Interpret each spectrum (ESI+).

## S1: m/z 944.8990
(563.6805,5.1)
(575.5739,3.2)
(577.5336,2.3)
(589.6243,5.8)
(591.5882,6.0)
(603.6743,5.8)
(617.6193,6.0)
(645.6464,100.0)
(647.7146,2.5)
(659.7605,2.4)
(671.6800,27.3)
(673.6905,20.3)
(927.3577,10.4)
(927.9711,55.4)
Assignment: Tentative composition C61H118NO5+. This scan alone may not settle the call. Retention 73.5 min.

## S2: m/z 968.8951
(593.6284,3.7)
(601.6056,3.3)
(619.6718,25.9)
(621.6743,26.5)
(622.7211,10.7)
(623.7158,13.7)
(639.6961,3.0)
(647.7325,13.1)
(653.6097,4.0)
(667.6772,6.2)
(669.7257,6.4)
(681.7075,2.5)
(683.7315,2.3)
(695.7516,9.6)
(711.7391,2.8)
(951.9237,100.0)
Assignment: Tentative composition C63H118NO5+. This scan alone may not settle the call. Much of the strong signal is not assigned to this ion. Retention 73.4 min.

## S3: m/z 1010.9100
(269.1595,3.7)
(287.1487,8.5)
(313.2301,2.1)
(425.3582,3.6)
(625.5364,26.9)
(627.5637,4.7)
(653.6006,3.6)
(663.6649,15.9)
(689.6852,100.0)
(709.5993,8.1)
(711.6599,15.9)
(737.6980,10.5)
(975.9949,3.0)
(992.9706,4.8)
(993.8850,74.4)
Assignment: Tentative composition C65H120NO6+. Confidence 0.79. Retention 73.2 min.
Peak formulas, by exact mass: 287.1487 = C14H23O6+; 663.6649 = C44H87O3+; 689.6852 = C49H87N+•; 993.8850 = C65H117O6+ loss of NH3

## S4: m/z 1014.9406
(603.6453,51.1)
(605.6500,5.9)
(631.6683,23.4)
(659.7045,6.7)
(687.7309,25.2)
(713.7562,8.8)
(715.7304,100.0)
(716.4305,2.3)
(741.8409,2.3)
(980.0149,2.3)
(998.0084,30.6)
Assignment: Tentative composition C65H124NO6+. This scan alone may not settle the call. Confidence 0.73. Retention 73.6 min.
Peak formulas, by exact mass: 603.6453 = C42H83O+; 659.7045 = C46H91O+; 713.7562 = C50H97O+; 715.7304 = C49H95O2+

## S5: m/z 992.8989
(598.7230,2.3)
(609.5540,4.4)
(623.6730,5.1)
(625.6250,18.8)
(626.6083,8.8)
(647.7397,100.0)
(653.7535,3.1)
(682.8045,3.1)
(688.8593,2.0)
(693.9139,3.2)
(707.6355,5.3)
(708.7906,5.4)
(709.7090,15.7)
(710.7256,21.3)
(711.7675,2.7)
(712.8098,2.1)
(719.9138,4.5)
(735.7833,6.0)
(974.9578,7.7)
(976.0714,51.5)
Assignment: Tentative composition C65H118NO5+. This scan alone may not settle the call. Retention 73.2 min.

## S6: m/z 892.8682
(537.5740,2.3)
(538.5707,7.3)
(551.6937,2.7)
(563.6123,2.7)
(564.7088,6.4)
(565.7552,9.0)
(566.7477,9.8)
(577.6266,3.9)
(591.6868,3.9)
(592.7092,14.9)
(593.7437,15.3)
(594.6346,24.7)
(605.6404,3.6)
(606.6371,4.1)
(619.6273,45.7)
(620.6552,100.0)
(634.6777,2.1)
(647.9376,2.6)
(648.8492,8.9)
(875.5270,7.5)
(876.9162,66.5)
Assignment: Tentative composition C57H114NO5+. Retention 73.5 min.

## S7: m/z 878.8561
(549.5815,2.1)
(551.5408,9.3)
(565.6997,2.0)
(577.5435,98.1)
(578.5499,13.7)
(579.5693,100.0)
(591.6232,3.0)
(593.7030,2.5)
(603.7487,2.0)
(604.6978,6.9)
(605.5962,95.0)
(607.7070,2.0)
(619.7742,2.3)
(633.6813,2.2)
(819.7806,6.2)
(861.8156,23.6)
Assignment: Tentative composition C56H112NO5+. This scan alone may not settle the call. Confidence 0.69. Retention 73.3 min.
Peak formulas, by exact mass: 551.5408 = C36H71O3+; 578.5499 = C37H72NO3+; 579.5693 = C38H75O3+; 819.7806 = C53H103O5+ loss of C3H9N

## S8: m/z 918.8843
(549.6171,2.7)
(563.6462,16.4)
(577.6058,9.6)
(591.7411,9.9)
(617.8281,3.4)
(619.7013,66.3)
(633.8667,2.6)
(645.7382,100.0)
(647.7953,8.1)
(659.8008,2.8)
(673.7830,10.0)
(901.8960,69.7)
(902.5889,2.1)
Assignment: Tentative composition C59H116NO5+. This scan alone may not settle the call. Retention 73.4 min.

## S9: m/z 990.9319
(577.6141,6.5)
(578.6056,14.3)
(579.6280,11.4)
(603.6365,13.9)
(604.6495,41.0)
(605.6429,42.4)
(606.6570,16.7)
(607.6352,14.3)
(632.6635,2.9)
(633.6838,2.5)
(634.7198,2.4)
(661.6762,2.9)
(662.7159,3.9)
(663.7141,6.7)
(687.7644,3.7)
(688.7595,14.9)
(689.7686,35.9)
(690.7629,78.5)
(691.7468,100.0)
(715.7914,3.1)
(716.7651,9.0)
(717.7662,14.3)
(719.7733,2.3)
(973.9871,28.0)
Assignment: Tentative composition C63H122NO6+. What was isolated is the M+2 isotope of that ion. Retention 73.7 min.

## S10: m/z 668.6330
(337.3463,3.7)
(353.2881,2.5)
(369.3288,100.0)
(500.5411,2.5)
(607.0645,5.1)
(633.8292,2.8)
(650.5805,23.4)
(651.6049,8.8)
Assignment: Composition C45H82NO2+; not identified further. This scan alone may not settle the call. Much of the strong signal is not assigned to this ion. Retention 73.2 min.

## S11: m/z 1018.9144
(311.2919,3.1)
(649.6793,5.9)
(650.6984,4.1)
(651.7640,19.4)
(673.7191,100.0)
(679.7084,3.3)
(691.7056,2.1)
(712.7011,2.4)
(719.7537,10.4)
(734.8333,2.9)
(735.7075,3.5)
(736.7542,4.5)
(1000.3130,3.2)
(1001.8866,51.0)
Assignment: Tentative composition C67H120NO5+. This scan alone may not settle the call. Retention 73.3 min.

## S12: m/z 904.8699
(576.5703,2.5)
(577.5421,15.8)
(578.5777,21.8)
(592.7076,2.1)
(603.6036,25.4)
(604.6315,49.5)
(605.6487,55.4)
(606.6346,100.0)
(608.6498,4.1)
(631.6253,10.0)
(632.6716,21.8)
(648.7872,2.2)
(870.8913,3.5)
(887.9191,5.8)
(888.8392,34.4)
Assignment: Tentative composition C58H114NO5+. This scan alone may not settle the call. Retention 73.4 min.

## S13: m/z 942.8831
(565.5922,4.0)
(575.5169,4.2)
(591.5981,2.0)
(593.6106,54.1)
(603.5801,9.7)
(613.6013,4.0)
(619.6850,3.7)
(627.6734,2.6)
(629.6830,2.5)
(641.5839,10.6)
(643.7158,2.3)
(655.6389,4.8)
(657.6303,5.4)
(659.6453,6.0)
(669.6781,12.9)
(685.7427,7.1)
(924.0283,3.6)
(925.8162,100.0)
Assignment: Tentative composition C61H116NO5+. This scan alone may not settle the call. Much of the strong signal is not assigned to this ion. Retention 73.3 min.

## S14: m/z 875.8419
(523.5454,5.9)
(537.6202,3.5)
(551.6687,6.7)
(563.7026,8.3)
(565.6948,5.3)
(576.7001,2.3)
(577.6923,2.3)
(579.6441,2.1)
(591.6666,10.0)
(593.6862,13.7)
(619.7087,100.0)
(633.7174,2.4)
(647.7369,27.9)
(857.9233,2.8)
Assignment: Composition C57H111O5+; not identified further. This scan alone may not settle the call. Retention 73.6 min.

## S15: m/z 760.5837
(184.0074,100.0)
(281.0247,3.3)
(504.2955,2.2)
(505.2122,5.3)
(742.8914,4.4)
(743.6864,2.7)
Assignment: Composition C42H83NO8P+; not identified further. Class: Glycerophospholipids. This scan alone may not settle the call. Confidence 0.96. Retention 73.5 min.

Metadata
Source: Homo sapiens
MS platform: LTQ Orbitrap Velos
Sample: time: 18 hours; material: Calu-3 2B4 cells; treatment: MERS-CoV delta16 mutant infection; method: lipidomics, positive mode
Title: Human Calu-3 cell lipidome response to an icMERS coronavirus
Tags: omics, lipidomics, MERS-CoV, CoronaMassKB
